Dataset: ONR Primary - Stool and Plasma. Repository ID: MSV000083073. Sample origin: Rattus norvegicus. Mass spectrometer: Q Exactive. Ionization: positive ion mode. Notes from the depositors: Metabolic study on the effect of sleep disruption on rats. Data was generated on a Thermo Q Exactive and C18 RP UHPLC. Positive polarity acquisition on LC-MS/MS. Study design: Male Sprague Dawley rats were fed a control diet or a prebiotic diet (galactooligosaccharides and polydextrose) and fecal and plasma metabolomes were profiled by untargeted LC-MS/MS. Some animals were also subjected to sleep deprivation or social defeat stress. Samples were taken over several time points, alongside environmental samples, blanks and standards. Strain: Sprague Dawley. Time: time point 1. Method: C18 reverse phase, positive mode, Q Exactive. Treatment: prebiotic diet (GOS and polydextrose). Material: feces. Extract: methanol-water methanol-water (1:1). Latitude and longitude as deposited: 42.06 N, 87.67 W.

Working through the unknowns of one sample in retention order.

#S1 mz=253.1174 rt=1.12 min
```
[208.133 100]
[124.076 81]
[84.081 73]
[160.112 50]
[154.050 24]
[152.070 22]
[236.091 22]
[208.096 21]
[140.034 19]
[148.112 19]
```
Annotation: Mass differences fit NH3 to 236.091, CH3NO to 208.096, C5H7NO3 to 124.076. Fragments with one fitting formula: 154.050 C7H8NO3+, 148.112 C10H14N+, 140.034 C6H6NO3+, 124.076 C7H10NO+, 84.081 C5H10N+. Commonly read as 84.081 (lysine or pipecolate immonium), though other structures fit. Formula: undetermined. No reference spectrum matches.

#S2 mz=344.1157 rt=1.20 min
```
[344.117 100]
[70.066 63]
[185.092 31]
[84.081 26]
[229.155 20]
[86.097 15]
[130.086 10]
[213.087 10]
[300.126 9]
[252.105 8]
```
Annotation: Mass differences fit CO2 to 300.126. Fragments with one fitting formula: 130.086 C6H12NO2+, 86.097 C5H12N+, 84.081 C5H10N+, 70.066 C4H8N+. Commonly read as 86.097 (leucine or isoleucine immonium), 84.081 (lysine or pipecolate immonium), 70.066 (proline immonium), though other structures fit. Formula: undetermined. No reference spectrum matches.

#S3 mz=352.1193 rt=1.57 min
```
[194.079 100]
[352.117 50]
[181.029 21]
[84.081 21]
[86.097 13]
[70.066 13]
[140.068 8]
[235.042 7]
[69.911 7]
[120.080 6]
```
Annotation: Ion formula probably C15H23NNaO5S+. Another ion of the same compound would help confirm this.
Peak formulas, by exact mass: 70.066: C4H8N+; 84.081: C5H10N+; 86.097: C5H12N+; 120.080: C8H10N+; 140.068: C5H11NNaO2+; 194.079: C8H13NNaO3+ (loss of C7H10O2S); 235.042: C12H11O3S+ (loss of C3H12NNaO2); 352.117: C15H23NNaO5S+ (precursor)

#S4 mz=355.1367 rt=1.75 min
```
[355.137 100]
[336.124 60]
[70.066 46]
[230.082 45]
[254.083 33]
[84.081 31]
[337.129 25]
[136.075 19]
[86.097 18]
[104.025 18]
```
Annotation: Fragments with one fitting formula: 86.097 C5H12N+, 84.081 C5H10N+, 70.066 C4H8N+. Commonly read as 86.097 (leucine or isoleucine immonium), 84.081 (lysine or pipecolate immonium), 70.066 (proline immonium), though other structures fit. Formula: undetermined. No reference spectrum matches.

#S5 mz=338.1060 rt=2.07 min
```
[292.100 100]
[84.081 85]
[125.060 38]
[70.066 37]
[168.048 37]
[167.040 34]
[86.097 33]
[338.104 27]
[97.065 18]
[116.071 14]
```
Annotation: Fragments with one fitting formula: 125.060 C7H9O2+, 116.071 C5H10NO2+, 97.065 C6H9O+, 86.097 C5H12N+, 84.081 C5H10N+, 70.066 C4H8N+. Commonly read as 86.097 (leucine or isoleucine immonium), 84.081 (lysine or pipecolate immonium), 70.066 (proline immonium), though other structures fit. Formula: undetermined. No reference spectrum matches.

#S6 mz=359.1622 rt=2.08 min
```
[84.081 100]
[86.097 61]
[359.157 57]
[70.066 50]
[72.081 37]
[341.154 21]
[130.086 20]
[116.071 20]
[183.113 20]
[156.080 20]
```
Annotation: Fragments with one fitting formula: 156.080 C11H10N+, 130.086 C6H12NO2+, 116.071 C5H10NO2+, 86.097 C5H12N+, 84.081 C5H10N+, 72.081 C4H10N+, 70.066 C4H8N+. Commonly read as 86.097 (leucine or isoleucine immonium), 84.081 (lysine or pipecolate immonium), 70.066 (proline immonium), though other structures fit. Tentative formulas, best first: C16H27N2O5S+ 0.11. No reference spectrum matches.

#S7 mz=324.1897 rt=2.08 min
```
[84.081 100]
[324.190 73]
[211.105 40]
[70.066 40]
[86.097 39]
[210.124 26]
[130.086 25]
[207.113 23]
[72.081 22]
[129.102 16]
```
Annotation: Ion formula probably C14H27N3NaO4+. Another ion of the same compound would help confirm this.
Peak formulas, by exact mass: 70.066: C4H8N+; 72.081: C4H10N+; 84.081: C5H10N+; 86.097: C5H12N+; 129.102: C6H13N2O+ (loss of C8H14NNaO3); 130.086: C6H12NO2+ (loss of C8H15N2NaO2); 207.113: C11H15N2O2+ (loss of C3H12NNaO2); 210.124: C10H16N3O2+ (loss of C4H11NaO2); 211.105: C8H16N2NaO3+ (loss of C6H11NO); 324.190: C14H27N3NaO4+ (precursor)

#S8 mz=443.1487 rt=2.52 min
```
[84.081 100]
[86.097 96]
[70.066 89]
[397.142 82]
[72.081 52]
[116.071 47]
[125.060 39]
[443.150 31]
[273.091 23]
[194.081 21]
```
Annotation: Fragments with one fitting formula: 125.060 C7H9O2+, 116.071 C5H10NO2+, 86.097 C5H12N+, 84.081 C5H10N+, 72.081 C4H10N+, 70.066 C4H8N+. Commonly read as 86.097 (leucine or isoleucine immonium), 84.081 (lysine or pipecolate immonium), 70.066 (proline immonium), though other structures fit. Tentative formulas, best first: C19H27N2O8S+ 0.30. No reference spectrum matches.
